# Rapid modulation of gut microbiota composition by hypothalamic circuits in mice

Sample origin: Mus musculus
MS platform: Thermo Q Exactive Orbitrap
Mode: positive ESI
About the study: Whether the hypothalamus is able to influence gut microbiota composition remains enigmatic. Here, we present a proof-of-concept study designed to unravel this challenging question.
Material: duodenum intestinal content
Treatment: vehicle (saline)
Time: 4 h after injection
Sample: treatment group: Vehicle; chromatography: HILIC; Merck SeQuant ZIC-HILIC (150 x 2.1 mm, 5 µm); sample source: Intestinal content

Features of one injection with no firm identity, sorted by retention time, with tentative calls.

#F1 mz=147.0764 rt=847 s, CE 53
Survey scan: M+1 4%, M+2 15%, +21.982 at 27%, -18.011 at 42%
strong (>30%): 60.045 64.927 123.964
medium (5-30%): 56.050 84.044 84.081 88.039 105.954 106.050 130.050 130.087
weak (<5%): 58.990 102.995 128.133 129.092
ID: Composition C5H11N2O3+; not identified further. Some main peaks are unassigned, so the spectrum may be mixed.

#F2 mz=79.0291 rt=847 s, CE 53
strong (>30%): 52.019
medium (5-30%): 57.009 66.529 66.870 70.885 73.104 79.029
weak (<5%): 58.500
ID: Ion C4H3N2+, likely [M+H]+ of C4H2N2; structure open. Confidence 0.94.
Peaks:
m/z 79.029 precursor
m/z 52.019 C3H2N+ loss of HCN
Structure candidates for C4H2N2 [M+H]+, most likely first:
fumaronitrile, N#CC=CC#N 25%
2-methylidenepropanedinitrile, C=C(C#N)C#N 5%
none of these 70%

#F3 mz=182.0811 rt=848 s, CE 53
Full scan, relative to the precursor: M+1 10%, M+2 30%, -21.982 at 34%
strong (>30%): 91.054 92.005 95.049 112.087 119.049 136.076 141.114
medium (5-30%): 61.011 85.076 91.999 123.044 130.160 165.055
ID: Composition C9H12NO3+; not identified further.

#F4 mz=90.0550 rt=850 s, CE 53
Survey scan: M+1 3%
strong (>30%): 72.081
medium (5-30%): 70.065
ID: Best ion formula, uncertain: C3H8NO2+. Possibly formed in the source. Some main peaks are unassigned, so the spectrum may be mixed.

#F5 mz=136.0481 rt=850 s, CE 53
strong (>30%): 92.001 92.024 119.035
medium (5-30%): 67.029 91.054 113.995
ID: Small ions: 92.024 C4H2N3+, 67.029 C3H3N2+. The spectrum may be mixed.

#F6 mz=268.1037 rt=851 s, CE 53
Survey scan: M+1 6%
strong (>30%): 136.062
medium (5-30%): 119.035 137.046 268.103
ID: [M+H]+ of C10H13N5O4, probably Adenosine, Nc1ncnc2c1ncn2C1OC(CO)C(O)C1O. Class: Purine nucleosides. Confidence 0.84.
Peaks:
m/z 268.103 precursor
m/z 137.046 C5H5N4O+
m/z 136.062 C5H6N5+ protonated adenine
m/z 119.035 C5H3N4+
Structure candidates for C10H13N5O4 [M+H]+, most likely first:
Adenosine, Nc1ncnc2c1ncn2C1OC(CO)C(O)C1O 84%
none of these 16%

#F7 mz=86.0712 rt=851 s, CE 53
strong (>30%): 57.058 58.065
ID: Ion C3H8N3+, likely [M+H]+ of C3H7N3; structure open. The spectrum may be mixed.

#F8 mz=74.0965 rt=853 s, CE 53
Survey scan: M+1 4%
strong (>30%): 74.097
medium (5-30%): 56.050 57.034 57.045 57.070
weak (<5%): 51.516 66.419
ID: Best ion formula, uncertain: C4H12N+.
